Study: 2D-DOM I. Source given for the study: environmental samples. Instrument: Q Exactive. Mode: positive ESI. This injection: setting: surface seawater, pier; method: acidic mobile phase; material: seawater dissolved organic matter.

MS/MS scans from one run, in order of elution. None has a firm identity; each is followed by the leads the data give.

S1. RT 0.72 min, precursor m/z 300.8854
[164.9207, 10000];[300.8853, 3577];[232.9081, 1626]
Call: Reads as inorganic or metal-containing ion. (p = 0.80)

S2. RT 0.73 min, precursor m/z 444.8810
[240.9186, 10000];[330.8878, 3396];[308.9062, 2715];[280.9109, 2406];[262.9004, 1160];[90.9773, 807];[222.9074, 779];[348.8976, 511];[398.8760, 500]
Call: Reads as inorganic or metal-containing ion. (p = 0.65)

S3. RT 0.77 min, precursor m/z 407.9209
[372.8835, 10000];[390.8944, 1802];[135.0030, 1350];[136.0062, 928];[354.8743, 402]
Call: Mass differences fit NH3 to 390.8944, H2O + NH3 to 372.8835. No confident formula. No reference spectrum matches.

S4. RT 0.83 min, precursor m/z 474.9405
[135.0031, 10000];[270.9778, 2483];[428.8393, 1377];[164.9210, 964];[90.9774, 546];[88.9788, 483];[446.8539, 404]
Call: Reads as inorganic or metal-containing ion. (p = 0.65)

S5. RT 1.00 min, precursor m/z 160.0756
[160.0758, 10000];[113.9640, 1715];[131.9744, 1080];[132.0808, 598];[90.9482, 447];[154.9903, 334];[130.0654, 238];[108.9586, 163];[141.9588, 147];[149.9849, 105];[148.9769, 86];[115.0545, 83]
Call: Tentative composition C10H10NO+. This spectrum alone may not be enough to confirm it.

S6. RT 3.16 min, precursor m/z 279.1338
[147.0917, 10000] (C9H11N2+ (piece *n1cnc2cc(C)c(C)cc21));[149.0235, 1229] (C8H5O3+ (loss of C6H14N2O));[279.1335, 1007] (precursor)
Call: [M+H]+ of C14H18N2O4, probably alpha-ribazole, Cc1cc2ncn(C3OC(CO)C(O)C3O)c2cc1C. (p = 0.79).
Chance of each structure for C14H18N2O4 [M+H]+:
  0.79 alpha-ribazole, Cc1cc2ncn(C3OC(CO)C(O)C3O)c2cc1C
  0.21 something else

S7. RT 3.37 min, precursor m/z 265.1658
[130.0500, 10000];[265.1669, 8779] (precursor);[206.1173, 3914] (C12H16NO2+ (loss of CH5N3));[247.1559, 2200] (C13H19N4O+ (loss of H2O));[178.1224, 1891] (C11H16NO+ (loss of C2H5N3O));[84.0450, 1877] (C4H6NO+ (loss of C9H15N3O));[248.1399, 1759] (C13H18N3O2+ (loss of NH3));[136.0759, 1700] (C8H10NO+ (loss of C5H11N3O));[91.0547, 1472] (C7H7+ (loss of C6H14N4O2));[164.1071, 1257] (C10H14NO+ (loss of C3H7N3O));[147.0766, 1254];[166.1227, 1130] (C10H16NO+ (loss of C3H5N3O));[146.0601, 1093] (C9H8NO+ (loss of C4H13N3O));[129.0660, 834] (C5H9N2O2+ (loss of C8H12N2));[140.0824, 458] (C6H10N3O+ (loss of C7H11NO));[83.0614, 410] (C4H7N2+ (loss of C9H14N2O2));[96.0563, 406] (C4H6N3+ (loss of C9H15NO2))
Call: Tentative composition C13H21N4O2+. (p = 0.63).
Chance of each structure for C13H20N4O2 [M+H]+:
  0.14 2-(benzylamino)-5-(diaminomethylideneamino)pentanoic acid, NC(N)=NCCCC(NCc1ccccc1)C(=O)O
  0.86 something else

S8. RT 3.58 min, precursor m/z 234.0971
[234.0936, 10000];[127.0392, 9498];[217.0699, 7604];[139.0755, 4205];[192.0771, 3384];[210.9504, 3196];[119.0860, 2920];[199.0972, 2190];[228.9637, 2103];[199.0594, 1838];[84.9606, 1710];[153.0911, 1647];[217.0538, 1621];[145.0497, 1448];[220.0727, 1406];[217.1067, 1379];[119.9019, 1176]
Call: The ion is C9H16NO6+.

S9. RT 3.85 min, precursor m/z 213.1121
[213.1124, 10000] (precursor);[107.0859, 4705] (C8H11+ (loss of C3H6O4));[177.0912, 4153] (C11H13O2+ (loss of 2 H2O));[109.0652, 3633] (C7H9O+ (loss of C4H8O3));[155.0704, 2812] (C8H11O3+ (loss of C3H6O));[195.1016, 2803] (C11H15O3+ (loss of H2O));[149.0962, 2729] (C10H13O+ (loss of CH2O2 + H2O));[153.0911, 2683] (C9H13O2+ (loss of C2H4O2));[135.0806, 2350] (C9H11O+ (loss of C2H6O3));[121.1014, 1534] (C9H13+ (loss of C2H4O4));[93.0704, 1271] (C7H9+ (loss of C4H8O4));[95.0497, 1090] (C6H7O+ (loss of C5H10O3));[153.0550, 972] (C8H9O3+ (loss of C3H8O));[119.0860, 931] (C9H11+ (loss of C2H6O4));[137.0596, 930] (C8H9O2+ (loss of C3H8O2));[167.1060, 831] (C10H15O2+ (loss of CH2O2));[121.0651, 787] (C8H9O+ (loss of C3H8O3));[88.0762, 779];[91.0549, 752] (C7H7+ (loss of C4H10O4));[165.0911, 715] (C10H13O2+ (loss of CH4O2));[163.0756, 691] (C10H11O2+ (loss of CH6O2));[181.0854, 671] (C10H13O3+ (loss of CH4O))
Call: Likely formula C11H16O4 ([M+H]+, ion C11H17O4+). (p = 0.86)

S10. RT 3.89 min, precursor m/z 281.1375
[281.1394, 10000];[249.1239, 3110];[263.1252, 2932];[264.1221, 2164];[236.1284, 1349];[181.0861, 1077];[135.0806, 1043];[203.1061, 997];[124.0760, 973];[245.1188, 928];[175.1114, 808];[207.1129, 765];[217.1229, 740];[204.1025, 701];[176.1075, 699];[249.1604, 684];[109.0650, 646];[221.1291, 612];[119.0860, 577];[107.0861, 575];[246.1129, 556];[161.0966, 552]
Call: Mass differences fit CH2O2 + H2O to 217.1229, C6H10O4 to 135.0806, C6H10O5 to 119.0860. Small ions: 135.0806 C9H11O+, 124.0760 C7H10NO+, 119.0860 C9H11+, 109.0650 C7H9O+, 107.0861 C8H11+. No confident formula. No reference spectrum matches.

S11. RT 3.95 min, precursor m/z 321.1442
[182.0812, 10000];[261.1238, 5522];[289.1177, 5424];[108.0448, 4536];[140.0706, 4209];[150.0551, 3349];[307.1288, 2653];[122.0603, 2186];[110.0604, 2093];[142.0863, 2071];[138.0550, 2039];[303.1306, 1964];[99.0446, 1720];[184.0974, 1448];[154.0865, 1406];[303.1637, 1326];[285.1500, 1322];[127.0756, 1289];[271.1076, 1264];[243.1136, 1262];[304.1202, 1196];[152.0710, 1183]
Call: Mass differences fit CH4O to 289.1177, C2H4O2 to 261.1238. Small ions: 154.0865 C8H12NO2+, 152.0710 C8H10NO2+, 142.0863 C7H12NO2+, 140.0706 C7H10NO2+, 138.0550 C7H8NO2+, 127.0756 C7H11O2+, 122.0603 C7H8NO+, 110.0604 C6H8NO+, 108.0448 C6H6NO+, 99.0446 C5H7O2+. No confident formula. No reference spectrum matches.

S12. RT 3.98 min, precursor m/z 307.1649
[307.1642, 10000] (precursor);[275.1397, 2974] (C15H19N2O3+ (loss of CH4O));[247.1454, 2380] (C14H19N2O2+ (loss of C2H4O2));[248.1278, 2159] (C14H18NO3+ (loss of C2H5NO));[289.1517, 1903];[290.1400, 1646] (C16H20NO4+ (loss of NH3));[275.1027, 1383];[124.0760, 1301] (C7H10NO+ (loss of C9H13NO3));[169.0493, 813] (C8H9O4+ (loss of C8H14N2));[201.1277, 806] (C14H17O+ (loss of C2H6N2O3));[257.1291, 795] (C15H17N2O2+ (loss of CH6O2));[154.0865, 776] (C8H12NO2+ (loss of C8H11NO2));[262.1442, 767] (C15H20NO3+ (loss of CH3NO));[263.1762, 687] (C15H23N2O2+ (loss of CO2));[230.1182, 663] (C14H16NO2+ (loss of C2H7NO2));[246.1116, 635];[271.1337, 634];[139.0395, 610] (C7H7O3+ (loss of C9H16N2O));[233.1290, 601] (C13H17N2O2+ (loss of C3H6O2));[247.1070, 597];[137.0602, 596] (C8H9O2+ (loss of C8H14N2O2));[289.1172, 579]
Call: The ion is C16H23N2O4+. This scan alone may not settle the call. (p = 0.96)

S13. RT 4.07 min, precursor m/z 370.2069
[143.0704, 10000] (C7H11O3+);[111.0444, 6104] (C6H7O2+);[99.0445, 4263] (C5H7O2+);[75.0447, 3389] (C3H7O2+);[115.0756, 2974] (C6H11O2+);[175.0966, 2703] (C8H15O4+ (loss of C7H17NO5));[101.0601, 2084] (C5H9O2+);[181.0495, 1187] (C9H9O4+ (loss of C6H23NO5));[335.1496, 1107];[83.0497, 861] (C5H7O+);[353.1613, 839];[97.0289, 815] (C5H5O2+);[303.1435, 632] (C14H23O7+ (loss of CH9NO2));[213.0756, 596];[85.0654, 584] (C5H9O+);[147.0653, 558] (C6H11O4+);[317.1382, 512];[129.0551, 452] (C6H9O3+)
Call: Tentative composition C15H32NO9+. (p = 0.56)

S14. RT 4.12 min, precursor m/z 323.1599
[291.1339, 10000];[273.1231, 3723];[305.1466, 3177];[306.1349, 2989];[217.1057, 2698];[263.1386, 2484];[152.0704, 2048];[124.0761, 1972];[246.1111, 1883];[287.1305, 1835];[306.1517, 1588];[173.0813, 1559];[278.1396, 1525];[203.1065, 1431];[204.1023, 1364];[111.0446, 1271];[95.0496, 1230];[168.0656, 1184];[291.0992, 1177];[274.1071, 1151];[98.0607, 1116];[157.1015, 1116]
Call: Mass differences fit NH3 to 306.1349, CH4O to 291.1339, CH3NO to 278.1396, C2H4O2 to 263.1386. Small ions: 173.0813 C8H13O4+, 168.0656 C8H10NO3+, 157.1015 C12H13+, 152.0704 C8H10NO2+, 124.0761 C7H10NO+, 111.0446 C6H7O2+, 95.0496 C6H7O+. No confident formula. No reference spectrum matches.

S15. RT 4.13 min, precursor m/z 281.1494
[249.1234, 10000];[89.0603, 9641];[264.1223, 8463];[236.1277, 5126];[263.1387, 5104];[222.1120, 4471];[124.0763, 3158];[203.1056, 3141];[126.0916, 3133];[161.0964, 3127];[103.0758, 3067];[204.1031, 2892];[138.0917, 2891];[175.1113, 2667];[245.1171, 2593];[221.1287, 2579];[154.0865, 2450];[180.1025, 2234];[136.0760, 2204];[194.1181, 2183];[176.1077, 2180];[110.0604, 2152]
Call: Mass differences fit NH3 to 264.1223, H2O to 263.1387, CH4O to 249.1234, CH3NO to 236.1277. Small ions: 154.0865 C8H12NO2+, 138.0917 C8H12NO+, 136.0760 C8H10NO+, 126.0916 C7H12NO+, 124.0763 C7H10NO+, 110.0604 C6H8NO+, 103.0758 C5H11O2+, 89.0603 C4H9O2+. Commonly read as 136.0760 (tyrosine immonium), 89.0603 (polyethylene glycol unit), though other structures fit. No confident formula. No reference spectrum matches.
